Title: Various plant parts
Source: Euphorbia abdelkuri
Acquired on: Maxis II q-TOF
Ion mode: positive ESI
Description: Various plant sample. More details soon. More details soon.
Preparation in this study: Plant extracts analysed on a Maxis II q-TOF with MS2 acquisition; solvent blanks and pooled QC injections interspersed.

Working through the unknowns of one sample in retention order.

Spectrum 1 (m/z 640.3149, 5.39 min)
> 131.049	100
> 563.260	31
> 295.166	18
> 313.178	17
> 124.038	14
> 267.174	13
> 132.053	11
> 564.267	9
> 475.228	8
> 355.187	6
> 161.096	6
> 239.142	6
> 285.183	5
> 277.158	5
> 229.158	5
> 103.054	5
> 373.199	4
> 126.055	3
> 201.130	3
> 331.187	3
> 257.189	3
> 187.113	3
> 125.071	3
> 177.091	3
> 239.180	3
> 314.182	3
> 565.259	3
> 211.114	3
Likely formula C35H42O10 ([M+NH4]+, ion C35H46NO10+). This scan alone may not settle the call. Estimated probability 0.91.
Fragment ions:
  m/z 563.260 C33H39O8+ (loss of C2H7NO2)
  m/z 355.187 C22H27O4+
  m/z 313.178 C20H25O3+
  m/z 285.183 C19H25O2+
  m/z 277.158 C20H21O+
  m/z 267.174 C19H23O+
  m/z 239.142 C17H19O+
  m/z 229.158 C16H21O+
  m/z 161.096 C11H13O+
  m/z 131.049 C9H7O+
  m/z 103.054 C8H7+

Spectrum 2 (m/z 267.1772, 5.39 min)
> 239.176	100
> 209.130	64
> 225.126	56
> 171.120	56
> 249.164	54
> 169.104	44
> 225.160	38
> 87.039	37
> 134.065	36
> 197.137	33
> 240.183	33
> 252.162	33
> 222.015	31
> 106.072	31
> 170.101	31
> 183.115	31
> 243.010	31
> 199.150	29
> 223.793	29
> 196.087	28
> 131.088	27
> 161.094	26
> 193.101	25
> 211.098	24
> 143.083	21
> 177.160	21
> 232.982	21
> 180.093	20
Ion formula probably C19H23O+. This scan alone may not settle the call.

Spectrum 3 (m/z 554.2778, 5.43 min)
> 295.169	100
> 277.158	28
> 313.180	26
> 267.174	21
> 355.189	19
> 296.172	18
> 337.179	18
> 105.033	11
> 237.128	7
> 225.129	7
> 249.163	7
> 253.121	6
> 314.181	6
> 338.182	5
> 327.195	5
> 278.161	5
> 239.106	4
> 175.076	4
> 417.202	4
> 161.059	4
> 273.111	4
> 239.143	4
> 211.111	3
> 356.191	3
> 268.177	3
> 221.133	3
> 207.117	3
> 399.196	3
Likely formula C31H36O8 ([M+NH4]+, ion C31H40NO8+). Class: Prenol lipids. Estimated probability 0.82.
Fragment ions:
  m/z 417.202 C27H29O4+
  m/z 355.189 C22H27O4+
  m/z 337.179 C22H25O3+
  m/z 327.195 C21H27O3+
  m/z 313.180 C20H25O3+
  m/z 277.158 C20H21O+
  m/z 267.174 C19H23O+
  m/z 253.121 C17H17O2+
  m/z 249.163 C19H21+
  m/z 239.106 C16H15O2+
  m/z 237.128 C17H17O+
  m/z 225.129 C16H17O+
  m/z 175.076 C11H11O2+
  m/z 105.033 C7H5O+

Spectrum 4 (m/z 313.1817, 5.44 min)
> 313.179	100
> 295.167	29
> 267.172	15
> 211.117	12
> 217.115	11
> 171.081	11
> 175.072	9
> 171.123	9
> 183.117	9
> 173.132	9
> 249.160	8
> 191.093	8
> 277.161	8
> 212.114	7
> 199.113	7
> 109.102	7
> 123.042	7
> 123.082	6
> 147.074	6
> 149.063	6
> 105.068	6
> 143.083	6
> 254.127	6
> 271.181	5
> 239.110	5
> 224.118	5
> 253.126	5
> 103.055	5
Ion formula probably C20H25O3+.

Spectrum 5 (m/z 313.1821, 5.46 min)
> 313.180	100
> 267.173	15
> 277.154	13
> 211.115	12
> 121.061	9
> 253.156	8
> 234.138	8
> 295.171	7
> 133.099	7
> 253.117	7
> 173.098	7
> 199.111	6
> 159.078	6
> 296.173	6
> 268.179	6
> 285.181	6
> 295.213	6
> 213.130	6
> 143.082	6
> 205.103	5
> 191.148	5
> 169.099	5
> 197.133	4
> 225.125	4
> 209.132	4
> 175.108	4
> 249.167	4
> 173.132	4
Ion formula probably C20H25O3+.

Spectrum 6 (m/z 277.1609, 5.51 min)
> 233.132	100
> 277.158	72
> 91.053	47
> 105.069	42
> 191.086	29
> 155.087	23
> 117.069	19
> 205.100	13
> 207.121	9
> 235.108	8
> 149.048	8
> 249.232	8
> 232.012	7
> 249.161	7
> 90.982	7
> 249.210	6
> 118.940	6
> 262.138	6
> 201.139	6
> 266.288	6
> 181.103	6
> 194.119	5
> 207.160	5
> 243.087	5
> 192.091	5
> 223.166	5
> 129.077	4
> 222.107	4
Formula candidates: C20H21O+, score 0.31.

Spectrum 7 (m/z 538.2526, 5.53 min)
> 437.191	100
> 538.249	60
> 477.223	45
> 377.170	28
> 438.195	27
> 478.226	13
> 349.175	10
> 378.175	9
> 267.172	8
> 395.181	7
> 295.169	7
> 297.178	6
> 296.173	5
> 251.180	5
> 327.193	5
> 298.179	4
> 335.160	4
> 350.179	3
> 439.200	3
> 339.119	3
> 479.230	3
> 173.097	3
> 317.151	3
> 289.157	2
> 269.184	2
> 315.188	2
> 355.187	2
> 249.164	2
Formula candidates: C23H40NO13+, score 0.10.

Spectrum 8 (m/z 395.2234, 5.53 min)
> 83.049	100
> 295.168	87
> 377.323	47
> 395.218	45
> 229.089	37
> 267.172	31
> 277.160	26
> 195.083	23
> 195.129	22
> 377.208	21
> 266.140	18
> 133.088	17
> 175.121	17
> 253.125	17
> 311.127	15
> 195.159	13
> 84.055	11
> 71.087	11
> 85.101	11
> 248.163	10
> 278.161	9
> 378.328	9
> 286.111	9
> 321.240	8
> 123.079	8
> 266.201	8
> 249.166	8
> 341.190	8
Ion formula probably C25H31O4+. Estimated probability 0.63.
Fragment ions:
  m/z 395.218 precursor
  m/z 377.208 C25H29O3+ (loss of H2O)
  m/z 341.190 C25H25O+ (loss of 3 H2O)
  m/z 311.127 C19H19O4+ (loss of C6H12)
  m/z 277.160 C20H21O+
  m/z 267.172 C19H23O+
  m/z 249.166 C19H21+
  m/z 123.079 C8H11O+
  m/z 85.101 C6H13+
  m/z 83.049 C5H7O+
  m/z 71.087 C5H11+

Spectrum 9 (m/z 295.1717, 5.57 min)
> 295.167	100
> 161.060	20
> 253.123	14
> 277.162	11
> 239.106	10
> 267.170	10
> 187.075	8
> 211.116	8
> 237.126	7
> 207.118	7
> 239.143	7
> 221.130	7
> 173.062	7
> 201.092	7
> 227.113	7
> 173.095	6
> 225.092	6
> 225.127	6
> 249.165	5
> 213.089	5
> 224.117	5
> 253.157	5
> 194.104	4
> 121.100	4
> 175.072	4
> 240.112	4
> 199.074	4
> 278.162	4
Ion formula probably C20H23O2+. Estimated probability 0.58.
Fragment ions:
  m/z 253.157 C18H21O+ (loss of C2H2O)
  m/z 253.123 C17H17O2+ (loss of C3H6)
  m/z 249.165 C19H21+ (loss of CH2O2)
  m/z 239.143 C17H19O+ (loss of C3H4O)
  m/z 239.106 C16H15O2+ (loss of C4H8)
  m/z 237.126 C17H17O+ (loss of C3H6O)
  m/z 225.127 C16H17O+ (loss of C4H6O)
  m/z 225.092 C15H13O2+ (loss of C5H10)
  m/z 221.130 C17H17+ (loss of C3H6O2)
  m/z 213.089 C14H13O2+ (loss of C6H10)
  m/z 207.118 C16H15+ (loss of C4H8O2)
  m/z 201.092 C13H13O2+ (loss of C7H10)
  m/z 199.074 C13H11O2+ (loss of C7H12)
  m/z 187.075 C12H11O2+
  m/z 173.095 C12H13O+
  m/z 161.060 C10H9O2+
  m/z 121.100 C9H13+

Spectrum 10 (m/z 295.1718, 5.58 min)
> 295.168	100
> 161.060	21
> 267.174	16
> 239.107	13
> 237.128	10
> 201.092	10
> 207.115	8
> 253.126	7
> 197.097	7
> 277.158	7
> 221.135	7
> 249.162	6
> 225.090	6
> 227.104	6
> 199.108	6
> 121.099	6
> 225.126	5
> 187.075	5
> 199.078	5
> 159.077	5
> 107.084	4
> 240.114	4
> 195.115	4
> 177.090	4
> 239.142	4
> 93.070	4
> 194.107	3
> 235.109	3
Ion formula probably C20H23O2+. Estimated probability 0.80.
Fragment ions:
  m/z 277.158 C20H21O+ (loss of H2O)
  m/z 267.174 C19H23O+ (loss of CO)
  m/z 249.162 C19H21+ (loss of CH2O2)
  m/z 239.142 C17H19O+ (loss of C3H4O)
  m/z 239.107 C16H15O2+ (loss of C4H8)
  m/z 237.128 C17H17O+ (loss of C3H6O)
  m/z 235.109 C17H15O+ (loss of C3H8O)
  m/z 227.104 C15H15O2+ (loss of C5H8)
  m/z 225.126 C16H17O+ (loss of C4H6O)
  m/z 225.090 C15H13O2+ (loss of C5H10)
  m/z 207.115 C16H15+ (loss of C4H8O2)
  m/z 201.092 C13H13O2+ (loss of C7H10)
  m/z 197.097 C14H13O+ (loss of C6H10O)
  m/z 195.115 C15H15+
  m/z 187.075 C12H11O2+
  m/z 177.090 C11H13O2+
  m/z 161.060 C10H9O2+
  m/z 107.084 C8H11+
  m/z 93.070 C7H9+

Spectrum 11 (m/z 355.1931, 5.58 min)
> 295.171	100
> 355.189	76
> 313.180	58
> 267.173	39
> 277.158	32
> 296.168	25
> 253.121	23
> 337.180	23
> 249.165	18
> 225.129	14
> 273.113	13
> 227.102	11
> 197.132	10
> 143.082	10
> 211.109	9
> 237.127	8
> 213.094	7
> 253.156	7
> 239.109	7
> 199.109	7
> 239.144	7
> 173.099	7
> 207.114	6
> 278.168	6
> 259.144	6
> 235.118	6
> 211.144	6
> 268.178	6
Ion formula probably C22H27O4+. Estimated probability 0.79.
Fragment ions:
  m/z 355.189 precursor
  m/z 337.180 C22H25O3+ (loss of H2O)
  m/z 313.180 C20H25O3+ (loss of C2H2O)
  m/z 277.158 C20H21O+ (loss of C2H6O3)
  m/z 273.113 C16H17O4+ (loss of C6H10)
  m/z 267.173 C19H23O+ (loss of C3H4O3)
  m/z 253.156 C18H21O+
  m/z 253.121 C17H17O2+
  m/z 249.165 C19H21+
  m/z 239.144 C17H19O+
  m/z 237.127 C17H17O+
  m/z 225.129 C16H17O+
  m/z 211.109 C15H15O+
  m/z 207.114 C16H15+
  m/z 197.132 C15H17+

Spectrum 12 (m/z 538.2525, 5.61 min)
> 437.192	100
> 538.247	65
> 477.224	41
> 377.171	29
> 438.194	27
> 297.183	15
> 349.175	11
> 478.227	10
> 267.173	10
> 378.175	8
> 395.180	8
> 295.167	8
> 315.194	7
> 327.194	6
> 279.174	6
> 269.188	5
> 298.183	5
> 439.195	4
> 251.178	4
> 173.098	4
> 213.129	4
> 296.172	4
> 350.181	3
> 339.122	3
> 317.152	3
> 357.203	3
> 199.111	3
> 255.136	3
Formula candidates: C23H40NO13+, score 0.18.

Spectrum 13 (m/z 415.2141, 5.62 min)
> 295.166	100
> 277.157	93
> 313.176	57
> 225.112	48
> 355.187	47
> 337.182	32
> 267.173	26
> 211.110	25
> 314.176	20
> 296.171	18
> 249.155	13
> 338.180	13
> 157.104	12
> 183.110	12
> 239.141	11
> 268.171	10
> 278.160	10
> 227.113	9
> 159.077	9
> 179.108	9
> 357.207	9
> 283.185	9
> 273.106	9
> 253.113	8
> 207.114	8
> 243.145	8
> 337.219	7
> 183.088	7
Probably not a sample metabolite as such: calcium adduct ion, CaC18H35N2O6+. Estimated probability 0.59.

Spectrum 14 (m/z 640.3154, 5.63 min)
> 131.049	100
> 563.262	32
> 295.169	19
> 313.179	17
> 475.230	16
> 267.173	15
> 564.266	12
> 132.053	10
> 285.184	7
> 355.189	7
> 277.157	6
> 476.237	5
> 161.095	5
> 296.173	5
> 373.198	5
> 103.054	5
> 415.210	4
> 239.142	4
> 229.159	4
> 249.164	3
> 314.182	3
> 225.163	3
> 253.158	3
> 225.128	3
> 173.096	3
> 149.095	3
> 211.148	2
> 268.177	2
Likely formula C35H42O10 ([M+NH4]+, ion C35H46NO10+). This scan alone may not settle the call. Estimated probability 0.90.
Fragment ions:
  m/z 563.262 C33H39O8+ (loss of C2H7NO2)
  m/z 476.237 C29H34NO5+
  m/z 415.210 C24H31O6+
  m/z 373.198 C22H29O5+
  m/z 355.189 C22H27O4+
  m/z 313.179 C20H25O3+
  m/z 285.184 C19H25O2+
  m/z 277.157 C20H21O+
  m/z 267.173 C19H23O+
  m/z 161.095 C11H13O+
  m/z 131.049 C9H7O+
  m/z 103.054 C8H7+

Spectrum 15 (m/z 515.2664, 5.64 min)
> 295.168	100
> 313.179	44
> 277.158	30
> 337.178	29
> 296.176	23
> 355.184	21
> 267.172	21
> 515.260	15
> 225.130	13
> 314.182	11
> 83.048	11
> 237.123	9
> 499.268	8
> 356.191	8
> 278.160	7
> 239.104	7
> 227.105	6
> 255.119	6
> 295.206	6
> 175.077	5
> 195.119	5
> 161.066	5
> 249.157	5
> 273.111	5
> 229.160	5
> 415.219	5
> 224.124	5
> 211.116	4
Likely formula C29H38O8 ([M+H]+, ion C29H39O8+). Estimated probability 0.77.
Fragment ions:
  m/z 515.260 precursor
  m/z 337.178 C22H25O3+
  m/z 313.179 C20H25O3+
  m/z 295.206 C21H27O+
  m/z 277.158 C20H21O+
  m/z 273.111 C16H17O4+
  m/z 267.172 C19H23O+
  m/z 239.104 C16H15O2+
  m/z 229.160 C16H21O+
  m/z 227.105 C15H15O2+
  m/z 225.130 C9H21O6+
  m/z 211.116 C8H19O6+
  m/z 83.048 C5H7O+

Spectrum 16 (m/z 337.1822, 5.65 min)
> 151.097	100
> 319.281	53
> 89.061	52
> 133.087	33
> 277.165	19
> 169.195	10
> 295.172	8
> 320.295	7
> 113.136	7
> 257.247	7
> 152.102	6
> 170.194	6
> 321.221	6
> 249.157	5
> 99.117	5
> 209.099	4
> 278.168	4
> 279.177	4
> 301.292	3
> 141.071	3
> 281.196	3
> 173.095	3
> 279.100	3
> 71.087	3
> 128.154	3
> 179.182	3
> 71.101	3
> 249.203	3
By mass alone: 169.195 C12H25+, 89.061 C4H9O2+.

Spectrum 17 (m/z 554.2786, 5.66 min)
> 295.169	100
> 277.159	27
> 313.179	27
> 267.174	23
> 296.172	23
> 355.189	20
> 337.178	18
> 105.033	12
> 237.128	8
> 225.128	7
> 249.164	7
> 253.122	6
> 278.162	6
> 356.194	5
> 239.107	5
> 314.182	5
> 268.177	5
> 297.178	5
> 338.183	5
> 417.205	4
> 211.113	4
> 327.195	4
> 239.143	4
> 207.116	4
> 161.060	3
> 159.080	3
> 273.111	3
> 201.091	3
Likely formula C31H36O8 ([M+NH4]+, ion C31H40NO8+). Class: Prenol lipids. Estimated probability 0.82.
Fragment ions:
  m/z 417.205 C27H29O4+
  m/z 355.189 C22H27O4+
  m/z 337.178 C22H25O3+
  m/z 327.195 C21H27O3+
  m/z 313.179 C20H25O3+
  m/z 277.159 C20H21O+
  m/z 267.174 C19H23O+
  m/z 253.122 C17H17O2+
  m/z 249.164 C19H21+
  m/z 239.143 C17H19O+
  m/z 239.107 C16H15O2+
  m/z 237.128 C17H17O+
  m/z 225.128 C16H17O+
  m/z 211.113 C15H15O+
  m/z 207.116 C16H15+
  m/z 105.033 C7H5O+

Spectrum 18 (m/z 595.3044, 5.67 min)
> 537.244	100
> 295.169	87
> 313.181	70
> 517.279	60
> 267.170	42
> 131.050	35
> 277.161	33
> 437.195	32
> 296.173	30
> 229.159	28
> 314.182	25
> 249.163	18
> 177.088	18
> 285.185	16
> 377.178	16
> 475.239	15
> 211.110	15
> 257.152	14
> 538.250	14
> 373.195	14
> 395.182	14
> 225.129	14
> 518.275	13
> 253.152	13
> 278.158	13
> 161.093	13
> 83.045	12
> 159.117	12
Ion formula probably C33H43N2O8+. Another ion of the same compound would help confirm this. Estimated probability 0.65.
Fragment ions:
  m/z 537.244 C31H37O8+ (loss of C2H6N2)
  m/z 518.275 C28H40NO8+ (loss of C5H3N)
  m/z 517.279 C29H41O8+ (loss of C4H2N2)
  m/z 377.178 C24H25O4+
  m/z 373.195 C17H29N2O7+
  m/z 313.181 C20H25O3+
  m/z 285.185 C19H25O2+
  m/z 278.158 C12H24NO6+
  m/z 267.170 C14H23N2O3+
  m/z 249.163 C19H21+
  m/z 229.159 C16H21O+
  m/z 225.129 C16H17O+
  m/z 211.110 C15H15O+
  m/z 177.088 C6H13N2O4+
  m/z 161.093 C6H13N2O3+
  m/z 159.117 C12H15+
  m/z 131.050 C9H7O+

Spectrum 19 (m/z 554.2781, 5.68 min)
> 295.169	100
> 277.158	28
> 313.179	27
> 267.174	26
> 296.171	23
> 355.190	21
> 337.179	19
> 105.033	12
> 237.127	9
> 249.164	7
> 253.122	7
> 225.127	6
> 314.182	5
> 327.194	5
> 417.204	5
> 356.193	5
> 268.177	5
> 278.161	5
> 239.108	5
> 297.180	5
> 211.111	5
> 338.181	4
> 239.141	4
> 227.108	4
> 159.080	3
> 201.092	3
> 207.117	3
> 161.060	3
Likely formula C31H36O8 ([M+NH4]+, ion C31H40NO8+). Class: Prenol lipids. Estimated probability 0.82.
Fragment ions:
  m/z 417.204 C27H29O4+
  m/z 355.190 C22H27O4+
  m/z 337.179 C22H25O3+
  m/z 327.194 C21H27O3+
  m/z 313.179 C20H25O3+
  m/z 277.158 C20H21O+
  m/z 267.174 C19H23O+
  m/z 253.122 C17H17O2+
  m/z 249.164 C19H21+
  m/z 239.141 C17H19O+
  m/z 239.108 C16H15O2+
  m/z 237.127 C17H17O+
  m/z 225.127 C16H17O+
  m/z 211.111 C15H15O+
  m/z 105.033 C7H5O+
